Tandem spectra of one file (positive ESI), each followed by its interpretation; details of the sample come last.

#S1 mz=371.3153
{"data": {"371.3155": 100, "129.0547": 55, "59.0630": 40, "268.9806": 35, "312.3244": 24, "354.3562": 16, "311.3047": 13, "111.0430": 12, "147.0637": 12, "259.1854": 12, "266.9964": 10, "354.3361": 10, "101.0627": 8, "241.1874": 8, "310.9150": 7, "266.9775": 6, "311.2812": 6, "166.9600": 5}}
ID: Ion formula probably C22H43O4+. RT = 240 s

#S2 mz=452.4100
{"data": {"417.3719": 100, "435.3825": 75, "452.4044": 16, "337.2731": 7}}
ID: C28H54NO3+; most likely C28H50O3 as [M+NH4]+. No structure assigned. RT = 241 s.
Assigned peaks: 452.4044 C28H54NO3+ (precursor); 435.3825 C28H51O3+ (loss of NH3); 417.3719 C28H49O2+ (loss of H2O + NH3); 337.2731 C21H37O3+
Structure candidates for C28H50O3 [M+NH4]+, most likely first: 40% 15-(5-nonylfuran-2-yl)pentadecanoic acid, CCCCCCCCCc1ccc(CCCCCCCCCCCCCCC(=O)O)o1; 60% something else

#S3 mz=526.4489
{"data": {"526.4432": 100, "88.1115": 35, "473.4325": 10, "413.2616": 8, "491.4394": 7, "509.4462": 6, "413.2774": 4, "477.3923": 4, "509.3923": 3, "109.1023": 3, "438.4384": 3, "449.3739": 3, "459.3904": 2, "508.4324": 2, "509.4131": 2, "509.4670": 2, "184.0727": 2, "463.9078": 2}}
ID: Fragments with one fitting formula: 88.1115 C5H14N+. Tentative formulas, best first: C31H60NO5+ 0.16. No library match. RT = 244 s

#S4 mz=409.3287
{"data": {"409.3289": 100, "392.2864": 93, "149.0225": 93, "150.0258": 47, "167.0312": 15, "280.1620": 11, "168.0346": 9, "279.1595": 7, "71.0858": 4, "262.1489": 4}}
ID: The ion is C23H46NaO4+. Another ion of the same compound would help confirm this. RT = 245 s

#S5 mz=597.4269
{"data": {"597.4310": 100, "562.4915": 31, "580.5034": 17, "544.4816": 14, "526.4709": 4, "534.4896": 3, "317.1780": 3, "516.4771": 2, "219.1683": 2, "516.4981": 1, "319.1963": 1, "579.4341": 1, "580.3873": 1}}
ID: Ion formula probably C36H62KO4+. Another ion of the same compound would help confirm this. RT = 247 s

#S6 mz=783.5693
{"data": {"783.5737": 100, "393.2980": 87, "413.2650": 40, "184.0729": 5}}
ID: C46H80NaO8+; most likely C46H80O8 as [M+Na]+. No structure assigned. RT = 254 s.
Assigned peaks: 783.5737 C46H80NaO8+ (precursor); 413.2650 C24H38NaO4+

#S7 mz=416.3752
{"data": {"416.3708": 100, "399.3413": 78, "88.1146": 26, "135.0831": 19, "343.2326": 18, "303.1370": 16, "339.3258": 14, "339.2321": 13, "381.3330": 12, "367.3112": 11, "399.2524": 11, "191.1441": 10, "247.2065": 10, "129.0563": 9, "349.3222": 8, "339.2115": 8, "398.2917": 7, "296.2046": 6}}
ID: Ion formula probably C24H50NO4+. A better scan would help confirm this. RT = 256 s

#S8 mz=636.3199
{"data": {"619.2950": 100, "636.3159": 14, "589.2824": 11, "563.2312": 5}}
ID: No formula scored well. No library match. RT = 262 s

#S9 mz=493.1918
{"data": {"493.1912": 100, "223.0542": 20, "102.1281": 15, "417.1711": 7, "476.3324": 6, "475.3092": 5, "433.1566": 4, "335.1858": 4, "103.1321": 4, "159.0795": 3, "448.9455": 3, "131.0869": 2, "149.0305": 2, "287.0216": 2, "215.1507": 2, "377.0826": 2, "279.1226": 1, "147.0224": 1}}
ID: Ion formula probably C25H35O6P2+. A better scan would help confirm this. RT = 278 s

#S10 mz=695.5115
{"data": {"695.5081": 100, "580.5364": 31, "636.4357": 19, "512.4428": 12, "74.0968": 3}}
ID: The ion is C37H73N2NaO6P+. RT = 279 s.
Assigned peaks: 695.5081 C37H73N2NaO6P+ (precursor); 636.4357 C34H64NNaO6P+ (loss of C3H9N); 74.0968 C4H12N+

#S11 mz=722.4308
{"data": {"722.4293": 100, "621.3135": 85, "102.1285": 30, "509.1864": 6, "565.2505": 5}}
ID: Fragments with one fitting formula: 102.1285 C6H16N+. Tentative formulas, best first: C35H64NO14+ 0.14. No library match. RT = 282 s

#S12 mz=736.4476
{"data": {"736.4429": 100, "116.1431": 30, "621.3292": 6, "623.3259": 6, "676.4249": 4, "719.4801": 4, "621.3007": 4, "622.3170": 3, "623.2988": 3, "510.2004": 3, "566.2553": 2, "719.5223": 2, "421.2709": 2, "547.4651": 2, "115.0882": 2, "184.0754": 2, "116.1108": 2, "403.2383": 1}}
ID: Losses from the precursor: C2H4O2 to 676.4249. Fragments with one fitting formula: 116.1431 C7H18N+. No formula scored well. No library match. RT = 287 s

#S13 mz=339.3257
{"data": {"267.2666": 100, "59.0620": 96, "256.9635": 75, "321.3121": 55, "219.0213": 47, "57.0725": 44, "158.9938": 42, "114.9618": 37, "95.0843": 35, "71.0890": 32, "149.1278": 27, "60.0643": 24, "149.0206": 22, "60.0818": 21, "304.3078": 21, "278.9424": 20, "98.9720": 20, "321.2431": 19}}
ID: No formula scored well. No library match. RT = 298 s

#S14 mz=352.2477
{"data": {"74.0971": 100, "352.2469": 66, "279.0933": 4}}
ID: The ion is C20H34NO4+. A better scan would help confirm this. RT = 300 s.
Assigned peaks: 352.2469 C20H34NO4+ (precursor); 74.0971 C4H12N+

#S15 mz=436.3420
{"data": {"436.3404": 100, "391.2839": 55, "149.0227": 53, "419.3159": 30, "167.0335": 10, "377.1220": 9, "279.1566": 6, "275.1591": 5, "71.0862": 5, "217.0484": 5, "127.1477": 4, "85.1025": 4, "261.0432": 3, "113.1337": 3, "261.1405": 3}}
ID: Tentatively Diisononyl phthalate, CC(C)CCCCCCOC(=O)c1ccccc1C(=O)OCCCCCCC(C)C or a related isomer (C26H42O4, [M+NH4]+). Class: Benzene and substituted derivatives. RT = 301 s.
Assigned peaks: 436.3404 C26H46NO4+ (precursor); 419.3159 C26H43O4+ (loss of NH3); 391.2839 C24H39O4+ (loss of C2H7N); 167.0335 C8H7O4+; 149.0227 C8H5O3+; 127.1477 C9H19+; 71.0862 C5H11+
Structure candidates for C26H42O4 [M+NH4]+, most likely first: 63% Diisononyl phthalate, CC(C)CCCCCCOC(=O)c1ccccc1C(=O)OCCCCCCC(C)C; 6% Bis(3,5,5-trimethylhexyl) phthalate, CC(CCOC(=O)c1ccccc1C(=O)OCCC(C)CC(C)(C)C)CC(C)(C)C; 3% Dinonyl phthalate, CCCCCCCCCOC(=O)c1ccccc1C(=O)OCCCCCCCCC; 28% something else

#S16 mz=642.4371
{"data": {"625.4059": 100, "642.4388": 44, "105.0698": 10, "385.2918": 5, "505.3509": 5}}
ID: Ion formula probably C38H60NO7+. RT = 301 s.
Assigned peaks: 642.4388 C38H60NO7+ (precursor); 625.4059 C38H57O7+ (loss of NH3); 505.3509 C30H49O6+; 105.0698 C8H9+
Structure candidates for C38H56O7 [M+NH4]+, most likely first: 10% CCCCCCCCCCCCCCCC(=O)OCC(O)C1OC(c2ccc(C)cc2)OC2COC(c3ccc(C)cc3)OC21 (in silico); 90% something else

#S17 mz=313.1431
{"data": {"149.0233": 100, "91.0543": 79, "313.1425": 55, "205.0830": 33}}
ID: Likely Benzyl butyl phthalate, CCCCOC(=O)c1ccccc1C(=O)OCc1ccccc1 or a close isomer (C19H20O4, [M+H]+). Class: Benzene and substituted derivatives. RT = 303 s.
Assigned peaks: 313.1425 C19H21O4+ (precursor); 149.0233 C8H5O3+; 91.0543 C7H7+
Structure candidates for C19H20O4 [M+H]+, most likely first: 45% Benzyl butyl phthalate, CCCCOC(=O)c1ccccc1C(=O)OCc1ccccc1; 55% something else

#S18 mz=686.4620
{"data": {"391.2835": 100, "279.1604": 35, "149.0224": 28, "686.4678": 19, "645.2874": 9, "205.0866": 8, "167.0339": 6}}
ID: Ion formula probably C40H64NO8+. Another ion of the same compound would help confirm this. RT = 304 s.
Assigned peaks: 686.4678 C40H64NO8+ (precursor); 391.2835 C24H39O4+; 279.1604 C19H21NO+•; 205.0866 C12H13O3+; 167.0339 C8H7O4+; 149.0224 C8H5O3+

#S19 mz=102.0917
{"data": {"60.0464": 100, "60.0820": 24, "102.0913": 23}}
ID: Ion formula probably C5H12NO+. RT = 305 s

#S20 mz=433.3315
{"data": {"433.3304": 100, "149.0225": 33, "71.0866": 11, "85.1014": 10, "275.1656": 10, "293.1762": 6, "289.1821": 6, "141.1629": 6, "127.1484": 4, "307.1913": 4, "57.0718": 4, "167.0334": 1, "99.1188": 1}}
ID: Ion formula probably C27H45O4+. This spectrum alone may not be enough to confirm it. RT = 306 s.
Assigned peaks: 433.3304 C27H45O4+ (precursor); 307.1913 C18H27O4+; 167.0334 C8H7O4+; 149.0225 C8H5O3+; 141.1629 C10H21+; 127.1484 C9H19+; 85.1014 C6H13+

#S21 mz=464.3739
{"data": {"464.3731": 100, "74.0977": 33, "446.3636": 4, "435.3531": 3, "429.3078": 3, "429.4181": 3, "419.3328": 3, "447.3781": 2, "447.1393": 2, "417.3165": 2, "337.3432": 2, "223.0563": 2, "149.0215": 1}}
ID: Ion formula probably C28H50NO4+. RT = 306 s

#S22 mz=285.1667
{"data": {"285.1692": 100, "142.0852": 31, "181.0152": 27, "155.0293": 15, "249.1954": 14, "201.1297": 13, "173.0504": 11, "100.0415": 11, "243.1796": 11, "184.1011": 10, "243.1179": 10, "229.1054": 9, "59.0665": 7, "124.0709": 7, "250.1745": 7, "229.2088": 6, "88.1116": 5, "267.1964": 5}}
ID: Losses from the precursor: C3H6 to 243.1179. Fragments with one fitting formula: 88.1116 C5H14N+. No formula scored well. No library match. RT = 310 s

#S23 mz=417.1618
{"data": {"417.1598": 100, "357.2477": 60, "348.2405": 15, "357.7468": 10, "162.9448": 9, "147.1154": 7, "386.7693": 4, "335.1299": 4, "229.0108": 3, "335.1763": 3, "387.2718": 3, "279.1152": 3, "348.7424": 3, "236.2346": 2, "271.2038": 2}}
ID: Ion formula probably C19H31O6P2+. RT = 311 s

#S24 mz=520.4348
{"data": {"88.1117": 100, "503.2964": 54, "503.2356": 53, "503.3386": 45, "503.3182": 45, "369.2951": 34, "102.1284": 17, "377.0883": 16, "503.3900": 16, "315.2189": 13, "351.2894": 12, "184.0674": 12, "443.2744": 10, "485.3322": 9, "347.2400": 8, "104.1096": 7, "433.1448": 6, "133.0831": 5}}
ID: Fragments with one fitting formula: 102.1284 C6H16N+, 88.1117 C5H14N+. No formula scored well. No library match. RT = 312 s

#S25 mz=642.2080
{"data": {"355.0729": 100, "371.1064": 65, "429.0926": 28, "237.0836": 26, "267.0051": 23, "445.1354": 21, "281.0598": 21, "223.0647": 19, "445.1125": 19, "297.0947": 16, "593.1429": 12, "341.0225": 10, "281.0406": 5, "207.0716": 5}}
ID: Likely siloxane background ion. RT = 313 s

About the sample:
This injection: run type: pooled QC; method: positive mode QTOF
Project: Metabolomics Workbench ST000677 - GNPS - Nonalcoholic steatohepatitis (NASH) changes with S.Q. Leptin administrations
